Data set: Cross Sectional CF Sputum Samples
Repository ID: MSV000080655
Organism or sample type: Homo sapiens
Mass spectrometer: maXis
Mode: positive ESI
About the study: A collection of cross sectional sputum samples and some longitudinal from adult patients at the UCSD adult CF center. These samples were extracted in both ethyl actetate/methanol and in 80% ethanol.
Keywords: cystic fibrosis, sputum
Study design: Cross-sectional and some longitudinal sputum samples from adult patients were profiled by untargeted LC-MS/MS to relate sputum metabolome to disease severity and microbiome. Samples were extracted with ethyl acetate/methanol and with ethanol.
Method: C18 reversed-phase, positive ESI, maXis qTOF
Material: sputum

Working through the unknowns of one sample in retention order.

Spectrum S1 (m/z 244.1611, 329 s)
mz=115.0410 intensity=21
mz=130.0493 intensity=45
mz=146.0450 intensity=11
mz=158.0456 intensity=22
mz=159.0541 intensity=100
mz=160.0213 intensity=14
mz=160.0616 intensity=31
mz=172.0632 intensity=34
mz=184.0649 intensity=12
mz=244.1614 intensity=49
No confident formula. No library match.

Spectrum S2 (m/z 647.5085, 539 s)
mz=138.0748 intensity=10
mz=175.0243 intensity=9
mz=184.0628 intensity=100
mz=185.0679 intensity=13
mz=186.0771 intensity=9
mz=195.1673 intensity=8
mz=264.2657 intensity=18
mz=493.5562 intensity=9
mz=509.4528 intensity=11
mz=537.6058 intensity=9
Best ion formula, uncertain: C35H72N2O6P+. This scan alone may not settle the call.

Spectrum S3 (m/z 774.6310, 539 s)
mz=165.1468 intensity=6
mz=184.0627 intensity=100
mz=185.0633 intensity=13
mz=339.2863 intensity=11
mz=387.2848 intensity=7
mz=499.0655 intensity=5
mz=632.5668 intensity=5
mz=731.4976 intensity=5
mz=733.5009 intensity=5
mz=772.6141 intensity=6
Best ion formula, uncertain: C44H89NO7P+. This scan alone may not settle the call. Much of the strong signal is not assigned to this ion.

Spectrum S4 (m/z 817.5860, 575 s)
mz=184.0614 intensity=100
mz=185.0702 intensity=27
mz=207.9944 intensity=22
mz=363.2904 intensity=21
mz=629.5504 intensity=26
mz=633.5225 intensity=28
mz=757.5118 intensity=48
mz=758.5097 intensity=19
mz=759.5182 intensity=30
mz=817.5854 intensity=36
Best ion formula, uncertain: C47H82N2O7P+. This ion alone may not settle the call.
Assigned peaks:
- 817.5854 C47H82N2O7P+ (precursor)
- 759.5182 C44H74NO7P+•
- 758.5097 C44H73NO7P+ (loss of C3H9N)
- 757.5118 C45H74O7P+ (loss of C2H8N2)
- 185.0702 C11H9N2O+

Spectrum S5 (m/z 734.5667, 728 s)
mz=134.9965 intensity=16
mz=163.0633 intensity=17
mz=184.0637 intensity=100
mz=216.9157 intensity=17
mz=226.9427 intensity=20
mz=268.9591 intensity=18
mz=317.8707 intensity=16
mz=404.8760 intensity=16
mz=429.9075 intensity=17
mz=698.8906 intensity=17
Best ion formula, uncertain: C40H81NO8P+. Much of the strong signal is not assigned to this ion.
